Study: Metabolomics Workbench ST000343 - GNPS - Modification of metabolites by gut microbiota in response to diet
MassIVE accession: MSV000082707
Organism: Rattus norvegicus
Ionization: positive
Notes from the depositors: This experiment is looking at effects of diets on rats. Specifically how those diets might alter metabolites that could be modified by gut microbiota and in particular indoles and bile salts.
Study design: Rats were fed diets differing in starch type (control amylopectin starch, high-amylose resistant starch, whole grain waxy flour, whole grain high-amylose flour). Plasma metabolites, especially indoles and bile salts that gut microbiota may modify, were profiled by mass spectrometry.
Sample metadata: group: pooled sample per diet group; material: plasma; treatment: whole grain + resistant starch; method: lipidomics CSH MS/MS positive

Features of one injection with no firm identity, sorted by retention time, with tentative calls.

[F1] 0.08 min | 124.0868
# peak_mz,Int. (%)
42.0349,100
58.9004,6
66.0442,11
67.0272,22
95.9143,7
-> Tentative composition C6H10N3+.

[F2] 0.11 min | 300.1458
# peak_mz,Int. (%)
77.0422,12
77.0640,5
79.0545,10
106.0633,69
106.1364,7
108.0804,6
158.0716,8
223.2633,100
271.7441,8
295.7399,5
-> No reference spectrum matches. No formula scored well.

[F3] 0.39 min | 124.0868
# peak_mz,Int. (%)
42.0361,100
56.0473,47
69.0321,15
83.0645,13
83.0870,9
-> Composition C6H10N3+; not identified further. Some main peaks are unassigned, so the spectrum may be mixed.

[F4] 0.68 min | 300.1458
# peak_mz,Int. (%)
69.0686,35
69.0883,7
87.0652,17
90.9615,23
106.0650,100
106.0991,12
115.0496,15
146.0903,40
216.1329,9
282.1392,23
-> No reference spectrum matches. No formula scored well.

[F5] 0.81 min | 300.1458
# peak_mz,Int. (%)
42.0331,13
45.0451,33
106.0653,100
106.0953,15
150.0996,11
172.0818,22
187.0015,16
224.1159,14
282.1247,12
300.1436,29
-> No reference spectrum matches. No formula scored well.

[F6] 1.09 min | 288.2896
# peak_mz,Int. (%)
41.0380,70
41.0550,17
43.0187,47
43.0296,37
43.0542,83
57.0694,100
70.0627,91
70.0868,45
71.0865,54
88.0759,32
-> Composition C17H38NO2+; not identified further.

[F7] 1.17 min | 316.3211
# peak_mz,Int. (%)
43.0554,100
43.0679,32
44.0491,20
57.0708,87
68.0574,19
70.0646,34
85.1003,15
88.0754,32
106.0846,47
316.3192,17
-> Tentative composition C19H42NO2+. A better scan would help confirm this.

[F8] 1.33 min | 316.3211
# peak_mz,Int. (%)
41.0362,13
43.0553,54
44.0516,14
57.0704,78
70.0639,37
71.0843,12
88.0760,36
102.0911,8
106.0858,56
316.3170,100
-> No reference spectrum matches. No formula scored well.

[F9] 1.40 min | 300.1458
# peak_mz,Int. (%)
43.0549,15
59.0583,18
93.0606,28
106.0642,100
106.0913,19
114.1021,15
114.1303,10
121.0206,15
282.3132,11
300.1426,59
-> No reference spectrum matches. No formula scored well.

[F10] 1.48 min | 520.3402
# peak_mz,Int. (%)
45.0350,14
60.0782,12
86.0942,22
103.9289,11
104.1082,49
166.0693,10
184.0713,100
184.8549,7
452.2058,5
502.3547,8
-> Composition C26H51NO7P+; not identified further.

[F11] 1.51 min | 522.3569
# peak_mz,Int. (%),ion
57.0703,4,C4H9+
67.0312,4,
83.0837,13,
86.0939,7,
104.1092,14,
124.9992,5,C2H6O4P+
184.0736,100,C5H15NO4P+
184.1529,5,
184.1964,6,
241.9113,5,
-> Composition C26H53NO7P+; not identified further. Class: Glycerophospholipids. A better scan would help confirm this.

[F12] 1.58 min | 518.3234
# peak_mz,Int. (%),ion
79.0597,6,
86.0960,8,C5H12N+
104.1077,66,
146.9846,16,C4H4O4P+
166.0564,10,
181.9493,8,
221.0268,7,
313.2768,13,
459.2483,100,C21H41NaO7P+ (C3H9N lost)
460.2544,6,
-> Probably LPC 16:0, C24H50NO7P, as [M+Na]+. A better scan would help confirm this.

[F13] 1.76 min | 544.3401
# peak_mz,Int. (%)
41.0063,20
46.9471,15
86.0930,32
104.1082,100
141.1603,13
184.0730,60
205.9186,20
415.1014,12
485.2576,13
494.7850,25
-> Composition C26H52NNaO7P+; not identified further. This ion alone may not settle the call. Some main peaks are unassigned, so the spectrum may be mixed.

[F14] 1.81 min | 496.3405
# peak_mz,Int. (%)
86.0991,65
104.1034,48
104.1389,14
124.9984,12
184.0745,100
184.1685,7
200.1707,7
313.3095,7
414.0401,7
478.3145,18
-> Composition C24H51NO7P+; not identified further. Some main peaks are unassigned, so the spectrum may be mixed.

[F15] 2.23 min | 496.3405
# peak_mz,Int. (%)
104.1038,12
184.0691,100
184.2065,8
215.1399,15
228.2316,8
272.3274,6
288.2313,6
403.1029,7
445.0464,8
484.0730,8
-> Tentative composition C24H51NO7P+.

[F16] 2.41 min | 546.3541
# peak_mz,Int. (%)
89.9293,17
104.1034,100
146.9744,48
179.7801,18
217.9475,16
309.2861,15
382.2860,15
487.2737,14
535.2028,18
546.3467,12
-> Tentative composition C26H54NNaO7P+. Some main peaks are unassigned, so the spectrum may be mixed.

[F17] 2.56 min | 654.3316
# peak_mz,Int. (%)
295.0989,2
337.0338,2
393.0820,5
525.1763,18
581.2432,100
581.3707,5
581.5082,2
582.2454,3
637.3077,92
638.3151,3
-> Tentative composition C33H54NO8P2+. A better scan would help confirm this.

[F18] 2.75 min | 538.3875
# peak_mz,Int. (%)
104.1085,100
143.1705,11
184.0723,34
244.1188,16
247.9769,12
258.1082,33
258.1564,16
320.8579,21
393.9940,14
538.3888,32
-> Composition C27H57NO7P+; not identified further. Some main peaks are unassigned, so the spectrum may be mixed.

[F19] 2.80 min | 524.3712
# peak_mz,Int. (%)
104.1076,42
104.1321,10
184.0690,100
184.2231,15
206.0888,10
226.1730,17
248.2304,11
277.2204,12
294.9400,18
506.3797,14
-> Composition C26H55NO7P+; not identified further.

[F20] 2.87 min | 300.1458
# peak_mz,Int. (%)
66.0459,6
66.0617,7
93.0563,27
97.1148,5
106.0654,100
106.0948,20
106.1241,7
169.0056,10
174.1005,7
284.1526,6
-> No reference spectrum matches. No formula scored well.

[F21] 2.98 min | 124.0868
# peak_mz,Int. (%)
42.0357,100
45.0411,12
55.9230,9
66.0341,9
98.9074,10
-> Tentative composition C6H10N3+. Some main peaks are unassigned, so the spectrum may be mixed.

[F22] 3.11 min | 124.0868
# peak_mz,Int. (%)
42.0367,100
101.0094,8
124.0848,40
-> Composition C6H10N3+; not identified further. A better scan would help confirm this. Some main peaks are unassigned, so the spectrum may be mixed.

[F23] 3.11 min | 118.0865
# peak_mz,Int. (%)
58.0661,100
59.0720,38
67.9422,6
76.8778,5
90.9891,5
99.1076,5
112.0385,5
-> Composition C5H12NO2+; not identified further.

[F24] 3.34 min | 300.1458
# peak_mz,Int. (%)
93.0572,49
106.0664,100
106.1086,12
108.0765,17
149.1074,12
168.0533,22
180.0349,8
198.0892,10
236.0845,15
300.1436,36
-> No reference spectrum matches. No formula scored well.

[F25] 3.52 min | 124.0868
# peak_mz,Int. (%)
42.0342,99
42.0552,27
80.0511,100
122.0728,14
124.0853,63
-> Tentative composition C6H10N3+. A better scan would help confirm this.

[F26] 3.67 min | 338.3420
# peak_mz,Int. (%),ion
41.0387,68,C3H5+
43.0545,61,C3H7+
55.0535,55,C4H7+
57.0709,60,
69.0695,100,C5H9+
71.0863,28,
79.0549,23,C6H7+
83.0842,55,
95.0843,26,C7H11+
97.1020,47,
-> Tentative composition C22H44NO+. A better scan would help confirm this.

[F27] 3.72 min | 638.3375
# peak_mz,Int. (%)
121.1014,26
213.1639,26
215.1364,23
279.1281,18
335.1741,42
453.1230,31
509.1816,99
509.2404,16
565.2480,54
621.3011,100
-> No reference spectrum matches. No formula scored well.

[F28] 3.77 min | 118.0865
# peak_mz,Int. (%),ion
54.0365,23,
58.0658,100,C3H8N+ (C2H4O2 lost)
70.0509,6,
101.0277,6,
-> Composition C5H12NO2+; not identified further. A better scan would help confirm this.

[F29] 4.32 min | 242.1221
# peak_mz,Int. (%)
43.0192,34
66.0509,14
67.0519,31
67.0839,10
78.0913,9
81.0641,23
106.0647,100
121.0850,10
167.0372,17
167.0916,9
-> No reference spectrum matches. No formula scored well.

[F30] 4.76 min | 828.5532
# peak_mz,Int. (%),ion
86.0980,5,
146.9751,10,
171.1149,3,
645.4832,43,
645.5902,5,C44H78NaO+ (C2H2NO7P lost)
645.6874,2,
646.4742,3,C33H70NNaO7P+ (C13H10O lost)
767.5475,2,
769.4774,43,C43H71NaO8P+ (C3H9N lost)
828.5483,100,C46H80NNaO8P+ (precursor)
-> Tentatively the lipid PC 38:6 (C46H80NO8P, [M+Na]+).

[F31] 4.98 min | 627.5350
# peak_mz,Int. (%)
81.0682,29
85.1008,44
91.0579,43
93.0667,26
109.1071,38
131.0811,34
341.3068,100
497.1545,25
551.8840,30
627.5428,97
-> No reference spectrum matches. No formula scored well.

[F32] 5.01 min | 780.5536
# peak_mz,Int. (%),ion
56.0487,5,C3H6N+
86.0954,9,C5H12N+
111.0544,6,
146.9806,23,
184.0770,10,
575.5135,4,C34H72O4P+
597.4890,33,C42H63NO+•
721.4779,33,C41H70O8P+ (C3H9N lost)
722.4861,6,C41H71O8P+•
780.5513,100,C44H79NO8P+ (precursor)
-> C44H79NO8P+; most likely C44H79NO8P as [M]+. No structure assigned. Class: Glycerophospholipids.

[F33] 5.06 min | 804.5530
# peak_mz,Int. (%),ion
86.0943,3,
124.9983,11,
146.9751,8,
478.2998,4,
548.3089,6,C28H48NNaO6P+
621.4826,51,
745.4776,32,C41H71NaO8P+ (C3H9N lost)
745.5787,5,
764.8692,5,
804.5491,100,C44H80NNaO8P+ (precursor)
-> C44H80NNaO8P+; most likely C44H80NO8P as [M+Na]+. No structure assigned. Class: Glycerophospholipids.

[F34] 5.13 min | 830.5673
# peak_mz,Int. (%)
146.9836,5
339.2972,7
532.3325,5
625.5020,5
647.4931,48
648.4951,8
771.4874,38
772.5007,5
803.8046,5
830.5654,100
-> Probably PC 38:5, C46H82NO8P, as [M+Na]+.
